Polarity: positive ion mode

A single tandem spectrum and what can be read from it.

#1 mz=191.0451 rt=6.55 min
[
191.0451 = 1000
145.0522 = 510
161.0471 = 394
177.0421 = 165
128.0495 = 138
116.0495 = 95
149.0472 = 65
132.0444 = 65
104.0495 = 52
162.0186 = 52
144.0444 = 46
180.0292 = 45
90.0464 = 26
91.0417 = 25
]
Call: Best structure, with high confidence: 4-nitroquinoline 1-oxide, O=[N+]([O-])c1cc[n+]([O-])c2ccccc12 (C9H6N2O3, [M+H]+).
